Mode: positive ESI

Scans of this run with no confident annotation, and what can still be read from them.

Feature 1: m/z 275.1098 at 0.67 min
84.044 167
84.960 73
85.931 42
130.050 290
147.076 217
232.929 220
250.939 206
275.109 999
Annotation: Small ions: 147.076 C5H11N2O3+, 130.050 C5H8NO3+, 84.044 C4H6NO+. Commonly read as 84.044 (glutamate or glutamine fragment), though other structures fit.

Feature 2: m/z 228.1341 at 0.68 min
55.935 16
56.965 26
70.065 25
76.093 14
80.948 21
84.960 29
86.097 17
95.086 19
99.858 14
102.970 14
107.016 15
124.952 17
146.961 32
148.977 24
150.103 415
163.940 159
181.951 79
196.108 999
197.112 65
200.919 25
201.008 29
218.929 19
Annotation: Losses from the precursor: CH4O to 196.108. Small ions: 150.103 C8H12N3+. Formula candidates: C10H18N3O3+ (43% of fragment height).

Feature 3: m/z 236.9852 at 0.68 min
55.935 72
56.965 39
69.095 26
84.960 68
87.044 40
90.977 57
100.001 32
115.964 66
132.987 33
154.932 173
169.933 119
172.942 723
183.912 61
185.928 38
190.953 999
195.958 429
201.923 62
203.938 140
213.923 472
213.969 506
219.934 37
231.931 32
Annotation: Reads as inorganic or metal-containing ion.

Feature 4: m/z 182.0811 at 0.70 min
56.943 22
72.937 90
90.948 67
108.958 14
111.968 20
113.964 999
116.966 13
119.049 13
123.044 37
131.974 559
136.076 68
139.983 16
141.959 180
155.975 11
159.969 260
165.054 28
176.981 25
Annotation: Composition C9H12NO3+; not identified further. Much of the strong signal is not assigned to this ion.

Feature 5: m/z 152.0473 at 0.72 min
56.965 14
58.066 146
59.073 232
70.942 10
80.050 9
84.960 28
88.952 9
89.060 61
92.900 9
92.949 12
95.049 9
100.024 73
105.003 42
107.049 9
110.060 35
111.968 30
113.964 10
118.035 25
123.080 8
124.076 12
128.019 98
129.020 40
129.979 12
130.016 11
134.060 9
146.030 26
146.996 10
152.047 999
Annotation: Small ions: 89.060 C4H9O2+, 58.066 C3H8N+. Commonly read as 89.060 (polyethylene glycol unit), though other structures fit.

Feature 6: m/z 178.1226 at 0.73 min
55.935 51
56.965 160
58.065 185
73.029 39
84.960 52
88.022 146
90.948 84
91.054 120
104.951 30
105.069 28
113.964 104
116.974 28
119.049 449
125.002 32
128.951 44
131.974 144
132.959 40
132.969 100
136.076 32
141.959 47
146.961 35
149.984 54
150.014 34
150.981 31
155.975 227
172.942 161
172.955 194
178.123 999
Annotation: Composition C11H16NO+; not identified further.

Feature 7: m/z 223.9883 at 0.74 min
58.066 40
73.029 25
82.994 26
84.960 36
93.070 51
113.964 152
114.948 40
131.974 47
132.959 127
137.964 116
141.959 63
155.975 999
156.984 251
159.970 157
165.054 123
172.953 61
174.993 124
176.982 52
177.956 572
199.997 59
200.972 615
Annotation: Reads as inorganic or metal-containing ion.

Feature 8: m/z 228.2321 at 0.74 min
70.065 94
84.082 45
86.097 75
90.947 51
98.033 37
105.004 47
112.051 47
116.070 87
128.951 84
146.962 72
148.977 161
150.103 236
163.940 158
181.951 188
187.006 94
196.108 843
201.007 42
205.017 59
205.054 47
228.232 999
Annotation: Tentative composition C14H30NO+. The call may need more than this one scan. Much of the strong signal is not assigned to this ion.

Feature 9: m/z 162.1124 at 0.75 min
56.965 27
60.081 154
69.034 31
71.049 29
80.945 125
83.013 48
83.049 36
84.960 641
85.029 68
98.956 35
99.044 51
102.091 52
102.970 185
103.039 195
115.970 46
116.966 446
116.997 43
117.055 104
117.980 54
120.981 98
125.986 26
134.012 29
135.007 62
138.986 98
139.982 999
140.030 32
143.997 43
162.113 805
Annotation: Composition C7H16NO3+; not identified further. Much of the strong signal is not assigned to this ion.

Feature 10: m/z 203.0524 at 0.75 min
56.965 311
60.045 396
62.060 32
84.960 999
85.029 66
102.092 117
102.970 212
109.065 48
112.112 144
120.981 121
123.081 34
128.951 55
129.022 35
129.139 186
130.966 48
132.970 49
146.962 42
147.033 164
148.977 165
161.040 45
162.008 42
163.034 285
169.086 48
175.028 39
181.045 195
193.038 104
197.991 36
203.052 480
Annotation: Tentative composition C6H12NaO6+. Much of the strong signal is not assigned to this ion.

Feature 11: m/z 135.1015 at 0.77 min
55.935 36
56.965 99
73.065 999 C4H9O+ (C2H6O2 lost)
74.068 23
79.054 22
84.960 82
85.919 18
89.060 158 C4H9O2+ (C2H6O lost)
90.948 20
91.054 108
97.008 35
102.970 22
107.049 32
117.959 31
126.955 26
Annotation: Likely 2-(2-Ethoxyethoxy)ethanol, CCOCCOCCO (C6H14O3, [M+H]+). Likely class: Organooxygen compounds. This scan alone may not settle the call.
Chance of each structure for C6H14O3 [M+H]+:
- 2-(2-Ethoxyethoxy)ethanol, CCOCCOCCO: 76%
- none of these: 24%

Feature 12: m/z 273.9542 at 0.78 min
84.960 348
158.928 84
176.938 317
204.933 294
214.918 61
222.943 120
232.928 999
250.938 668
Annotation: Reads as inorganic or metal-containing ion.

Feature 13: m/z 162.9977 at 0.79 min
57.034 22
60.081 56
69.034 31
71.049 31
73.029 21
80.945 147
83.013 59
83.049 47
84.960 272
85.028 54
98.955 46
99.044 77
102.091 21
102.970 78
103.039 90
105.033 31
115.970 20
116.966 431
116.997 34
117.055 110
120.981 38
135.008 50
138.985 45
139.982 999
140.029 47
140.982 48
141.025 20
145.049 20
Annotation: Unknown.

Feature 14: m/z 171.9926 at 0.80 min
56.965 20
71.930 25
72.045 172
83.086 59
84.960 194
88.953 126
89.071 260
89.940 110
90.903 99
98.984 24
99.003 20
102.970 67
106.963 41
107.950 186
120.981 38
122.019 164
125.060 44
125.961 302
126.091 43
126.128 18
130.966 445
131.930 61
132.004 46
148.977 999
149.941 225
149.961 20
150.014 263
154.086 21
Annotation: Reads as inorganic or metal-containing ion.

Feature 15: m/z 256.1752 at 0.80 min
57.070 17
81.070 10
83.086 13
84.960 105
89.060 999 C4H9O2+ (C6H17NO4 lost)
96.875 12
102.970 18
107.070 13
112.051 553
112.075 18
123.118 14
133.086 528 C6H13O3+ (C4H13NO3 lost)
134.089 13
140.068 67
151.096 47 C6H15O4+ (C4H11NO2 lost)
158.927 64
176.938 127
177.112 63 C8H17O4+ (C2H9NO2 lost)
186.923 23
194.949 28
195.122 17
204.933 100
214.918 26
222.943 68
232.928 208
239.149 482 C10H23O6+ (NH3 lost)
240.152 22
250.938 188
Annotation: Likely pentaethylene glycol, OCCOCCOCCOCCOCCO (C10H22O6, [M+NH4]+). Likely class: Organooxygen compounds.
Chance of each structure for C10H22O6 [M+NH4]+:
- pentaethylene glycol, OCCOCCOCCOCCOCCO: 82%
- none of these: 18%

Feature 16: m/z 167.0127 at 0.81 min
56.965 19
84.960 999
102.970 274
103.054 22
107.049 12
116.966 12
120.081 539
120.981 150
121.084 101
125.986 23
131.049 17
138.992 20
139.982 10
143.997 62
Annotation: Reads as calcium adduct ion (CaC5H7N2O2+).

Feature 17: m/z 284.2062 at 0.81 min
50.079 24
57.070 65 C4H9+
71.086 33
83.086 26
89.060 783 C4H9O2+ (C8H21NO4 lost)
120.901 31
133.086 639 C6H13O3+ (C6H17NO3 lost)
164.921 53
165.911 30
177.112 64
195.121 43
239.149 999 C10H23O6+ (C2H7N lost)
240.151 44
261.053 46
266.149 35
Annotation: [M+NH4]+ of C12H26O6; best candidate, uncertain: 3,6,9,12,15-Pentaoxaheptadecan-1-ol, CCOCCOCCOCCOCCOCCO. Likely class: Organooxygen compounds.
Chance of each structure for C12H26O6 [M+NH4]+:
- 3,6,9,12,15-Pentaoxaheptadecan-1-ol, CCOCCOCCOCCOCCOCCO: 54%
- none of these: 46%

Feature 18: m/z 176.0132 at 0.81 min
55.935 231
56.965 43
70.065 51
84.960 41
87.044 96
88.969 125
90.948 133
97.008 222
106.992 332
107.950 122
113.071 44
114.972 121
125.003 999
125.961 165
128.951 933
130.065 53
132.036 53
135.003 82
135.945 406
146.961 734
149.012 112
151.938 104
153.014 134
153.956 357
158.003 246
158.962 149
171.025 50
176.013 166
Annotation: Losses from the precursor: H2O to 158.003, C5H8 to 107.950.

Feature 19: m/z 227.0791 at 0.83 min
55.935 58
70.065 350 C4H8N+ (C7H4NNaO2 lost)
86.096 58
90.976 234
92.038 61
96.005 417 C2H3NNaO2+ (C9H9N lost)
113.964 79
116.071 337 C5H10NO2+ (C6H2NNa lost)
120.081 65 C8H10N+ (C3H2NNaO2 lost)
131.973 76
144.123 66
146.961 57
163.002 64
163.940 421
181.951 257
182.058 295 C10H9NNaO+ (CH3NO lost)
203.938 240
208.943 93
210.052 327 C11H9NNaO2+ (NH3 lost)
227.078 999 C11H12N2NaO2+ precursor
Annotation: Composition C11H12N2NaO2+; not identified further. Likely class: Indoles and derivatives.
